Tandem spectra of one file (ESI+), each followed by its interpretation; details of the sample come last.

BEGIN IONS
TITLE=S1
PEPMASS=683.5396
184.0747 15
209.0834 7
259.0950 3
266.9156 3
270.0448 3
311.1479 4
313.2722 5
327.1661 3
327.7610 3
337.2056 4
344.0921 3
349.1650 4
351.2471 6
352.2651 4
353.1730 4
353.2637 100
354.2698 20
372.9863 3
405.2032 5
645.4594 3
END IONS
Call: Tentative composition C38H76NaO8+. A better scan would help confirm this. Elutes at 10.5 min.

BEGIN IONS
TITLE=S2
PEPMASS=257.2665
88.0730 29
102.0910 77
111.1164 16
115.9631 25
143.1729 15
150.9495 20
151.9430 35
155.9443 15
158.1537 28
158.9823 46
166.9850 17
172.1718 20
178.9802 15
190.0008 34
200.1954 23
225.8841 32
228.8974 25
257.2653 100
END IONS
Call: Formula: undetermined. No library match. Elutes at 10.6 min.

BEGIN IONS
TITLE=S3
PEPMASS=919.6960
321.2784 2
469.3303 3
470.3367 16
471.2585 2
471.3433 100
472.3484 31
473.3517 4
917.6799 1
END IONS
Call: Tentative composition C56H96NaO8+. Elutes at 9.9 min.
Peak assignments: 471.3433: C28H48NaO4+

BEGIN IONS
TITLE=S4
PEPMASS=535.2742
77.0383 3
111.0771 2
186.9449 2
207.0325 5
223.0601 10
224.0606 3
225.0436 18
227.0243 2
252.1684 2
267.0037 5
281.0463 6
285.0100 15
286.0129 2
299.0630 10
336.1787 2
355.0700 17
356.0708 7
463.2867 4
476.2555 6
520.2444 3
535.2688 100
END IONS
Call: Likely siloxane background ion. Elutes at 12.1 min.

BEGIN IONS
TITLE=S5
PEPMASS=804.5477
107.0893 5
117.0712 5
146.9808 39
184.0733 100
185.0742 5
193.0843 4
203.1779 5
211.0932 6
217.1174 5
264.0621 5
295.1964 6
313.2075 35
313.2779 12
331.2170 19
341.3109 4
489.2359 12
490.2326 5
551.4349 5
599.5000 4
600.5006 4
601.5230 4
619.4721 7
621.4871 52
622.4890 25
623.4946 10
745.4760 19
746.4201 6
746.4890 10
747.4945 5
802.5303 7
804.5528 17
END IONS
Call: Probably PC 38:7, C46H78NO8P, as [M+H]+. Elutes at 11.6 min.
Peak assignments: 804.5528: C46H79NO8P+ (precursor); 747.4945: C43H72O8P+ (C3H7N lost); 745.4760: C43H70O8P+ (C3H9N lost); 619.4721: C41H63O4+; 600.5006: C38H66NO4+; 599.5000: C39H67O4+; 490.2326: C26H37NO6P+; 264.0621: C9H15NO6P+; 184.0733: C5H15NO4P+

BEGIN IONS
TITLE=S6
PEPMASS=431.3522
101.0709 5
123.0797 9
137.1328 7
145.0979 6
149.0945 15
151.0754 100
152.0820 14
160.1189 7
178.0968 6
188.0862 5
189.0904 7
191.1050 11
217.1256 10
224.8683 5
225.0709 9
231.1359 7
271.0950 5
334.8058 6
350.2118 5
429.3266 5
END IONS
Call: Tentative composition C28H47O3+. A better scan would help confirm this. Elutes at 12.3 min.
Peak assignments: 189.0904: C12H13O2+; 152.0820: C9H12O2+•; 151.0754: C9H11O2+; 137.1328: C10H17+; 123.0797: C8H11O+

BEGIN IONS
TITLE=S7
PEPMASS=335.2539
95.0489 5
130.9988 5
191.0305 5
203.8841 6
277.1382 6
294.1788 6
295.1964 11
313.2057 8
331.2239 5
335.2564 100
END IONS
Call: Ion formula C19H36NaO3+; adduct and structure open. This ion alone may not settle the call. Elutes at 11.6 min.

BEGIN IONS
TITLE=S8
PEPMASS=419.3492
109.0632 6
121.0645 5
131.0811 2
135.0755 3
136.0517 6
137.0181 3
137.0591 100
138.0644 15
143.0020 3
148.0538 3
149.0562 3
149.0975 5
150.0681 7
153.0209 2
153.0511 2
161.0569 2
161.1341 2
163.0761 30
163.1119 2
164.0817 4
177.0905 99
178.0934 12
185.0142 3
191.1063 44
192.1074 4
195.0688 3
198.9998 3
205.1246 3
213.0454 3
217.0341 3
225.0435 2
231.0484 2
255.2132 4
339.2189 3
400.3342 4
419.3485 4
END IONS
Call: [M+H]+ of C27H46O3; a weak lead is Cc1cc(O)cc2c1OC(C)(CCCC(C)CCCC(C)CCCC(C)CO)CC2 or something close to it. Likely class: Prenol lipids. Elutes at 12.2 min.
Peak assignments: 419.3485: C27H47O3+ (precursor); 191.1063: C12H15O2+; 177.0905: C11H13O2+; 163.0761: C10H11O2+; 137.0591: C8H9O2+; 121.0645: C8H9O+
Structure candidates for C27H46O3 [M+H]+, most likely first: Cc1cc(O)cc2c1OC(C)(CCCC(C)CCCC(C)CCCC(C)CO)CC2 (0.49); none of these (0.51)

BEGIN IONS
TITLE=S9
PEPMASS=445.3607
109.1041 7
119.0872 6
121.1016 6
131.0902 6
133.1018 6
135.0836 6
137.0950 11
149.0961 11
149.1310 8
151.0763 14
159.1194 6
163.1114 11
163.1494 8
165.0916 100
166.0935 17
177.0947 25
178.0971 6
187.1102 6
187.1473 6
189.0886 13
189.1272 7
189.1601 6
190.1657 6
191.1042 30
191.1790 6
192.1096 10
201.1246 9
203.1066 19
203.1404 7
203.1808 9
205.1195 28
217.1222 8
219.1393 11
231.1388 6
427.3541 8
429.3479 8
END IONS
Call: Low-mass fragments fit 163.1114 C11H15O+, 149.0961 C10H13O+, 121.1016 C9H13+. Formula: undetermined. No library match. Elutes at 11.8 min.

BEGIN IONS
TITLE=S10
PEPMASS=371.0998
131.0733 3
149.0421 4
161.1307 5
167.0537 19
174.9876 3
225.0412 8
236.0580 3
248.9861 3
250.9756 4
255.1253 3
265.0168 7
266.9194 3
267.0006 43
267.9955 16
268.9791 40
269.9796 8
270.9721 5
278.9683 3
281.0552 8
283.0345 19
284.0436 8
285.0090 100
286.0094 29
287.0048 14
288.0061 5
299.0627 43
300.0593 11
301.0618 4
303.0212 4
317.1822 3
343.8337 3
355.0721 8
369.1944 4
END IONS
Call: Likely siloxane background ion. Elutes at 12.2 min.

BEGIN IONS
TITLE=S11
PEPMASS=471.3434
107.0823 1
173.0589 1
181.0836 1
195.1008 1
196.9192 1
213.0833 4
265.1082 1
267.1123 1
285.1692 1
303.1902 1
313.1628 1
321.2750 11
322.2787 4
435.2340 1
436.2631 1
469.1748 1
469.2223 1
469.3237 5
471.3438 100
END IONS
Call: Tentative composition C30H47O4+. A better scan would help confirm this. Elutes at 9.9 min.

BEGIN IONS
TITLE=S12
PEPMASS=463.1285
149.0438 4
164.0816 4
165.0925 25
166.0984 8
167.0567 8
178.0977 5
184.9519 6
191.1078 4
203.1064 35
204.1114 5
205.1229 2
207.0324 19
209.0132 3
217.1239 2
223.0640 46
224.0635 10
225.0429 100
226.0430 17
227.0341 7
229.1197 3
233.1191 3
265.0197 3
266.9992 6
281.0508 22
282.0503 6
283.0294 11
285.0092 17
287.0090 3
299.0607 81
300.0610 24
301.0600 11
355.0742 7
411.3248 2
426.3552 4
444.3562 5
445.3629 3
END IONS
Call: Formula: undetermined. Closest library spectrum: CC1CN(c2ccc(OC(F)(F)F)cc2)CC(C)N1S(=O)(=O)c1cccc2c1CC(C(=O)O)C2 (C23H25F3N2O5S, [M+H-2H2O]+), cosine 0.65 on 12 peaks; too weak to name it. Elutes at 10.5 min.

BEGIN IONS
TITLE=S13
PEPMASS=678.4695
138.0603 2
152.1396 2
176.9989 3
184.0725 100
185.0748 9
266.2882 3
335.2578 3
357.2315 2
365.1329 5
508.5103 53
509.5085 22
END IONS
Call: Tentative composition C35H69NO9P+. Likely class: Glycerophospholipids. Elutes at 11.7 min.
Peak assignments: 508.5103: C33H66NO2+; 184.0725: C5H15NO4P+

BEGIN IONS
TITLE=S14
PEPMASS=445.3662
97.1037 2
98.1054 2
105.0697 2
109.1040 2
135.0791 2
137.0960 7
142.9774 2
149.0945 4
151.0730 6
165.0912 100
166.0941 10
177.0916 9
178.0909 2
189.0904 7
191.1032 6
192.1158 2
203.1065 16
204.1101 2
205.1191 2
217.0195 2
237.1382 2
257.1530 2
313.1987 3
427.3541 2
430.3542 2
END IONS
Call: Tentative composition C29H49O3+. Likely class: Prenol lipids. A better scan would help confirm this. Elutes at 10.5 min.
Peak assignments: 203.1065: C13H15O2+; 189.0904: C12H13O2+; 177.0916: C11H13O2+; 165.0912: C10H13O2+; 137.0960: C9H13O+
Structure candidates for C29H48O3 [M+H]+, most likely first: Cc1c(C)c2c(c(C)c1O)CC(=O)C(C)(CCCC(C)CCCC(C)CCCC(C)C)O2 (0.30); Cc1c(C)c2c(c(C=O)c1O)CCC(C)(CCCC(C)CCCC(C)CCCC(C)C)O2 (0.06); CC(=CCc1c(C)c(O)c(C)c(C)c1O)C(=O)CCC(C)CCCC(C)CCCC(C)C (0.05); none of these (0.59)

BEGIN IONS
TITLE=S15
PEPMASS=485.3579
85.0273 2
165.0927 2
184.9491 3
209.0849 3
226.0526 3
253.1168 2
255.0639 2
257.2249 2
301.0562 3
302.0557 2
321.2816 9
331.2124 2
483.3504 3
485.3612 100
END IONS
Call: Tentative composition C29H50NaO4+. This ion alone may not settle the call. Elutes at 10.5 min.

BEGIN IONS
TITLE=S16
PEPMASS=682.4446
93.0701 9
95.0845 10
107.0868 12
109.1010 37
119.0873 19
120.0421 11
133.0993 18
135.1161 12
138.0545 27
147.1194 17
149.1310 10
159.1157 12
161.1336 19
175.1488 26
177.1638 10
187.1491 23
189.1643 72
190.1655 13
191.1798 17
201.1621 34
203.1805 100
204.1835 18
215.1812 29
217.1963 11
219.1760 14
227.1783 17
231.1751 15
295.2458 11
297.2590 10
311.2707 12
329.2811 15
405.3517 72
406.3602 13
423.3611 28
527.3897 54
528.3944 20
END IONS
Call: Tentative composition C44H60NO5+. Elutes at 13.8 min.
Peak assignments: 527.3897: C37H51O2+; 423.3611: C30H47O+; 406.3602: C30H46+•; 405.3517: C30H45+; 231.1751: C16H23O+; 227.1783: C17H23+; 191.1798: C14H23+; 189.1643: C14H21+; 177.1638: C13H21+; 175.1488: C13H19+; 159.1157: C12H15+; 138.0545: C7H8NO2+; 135.1161: C10H15+; 109.1010: C8H13+; 95.0845: C7H11+; 93.0701: C7H9+

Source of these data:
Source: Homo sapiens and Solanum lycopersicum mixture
Mass spectrometer: maXis
Sample metadata: material: mixture of human serum (NIST SRM 1950), human fecal extracts and tomato seedling extract; serum percent: 75; extract: 70/30 methanol/water, SPE Oasis HLB
Title: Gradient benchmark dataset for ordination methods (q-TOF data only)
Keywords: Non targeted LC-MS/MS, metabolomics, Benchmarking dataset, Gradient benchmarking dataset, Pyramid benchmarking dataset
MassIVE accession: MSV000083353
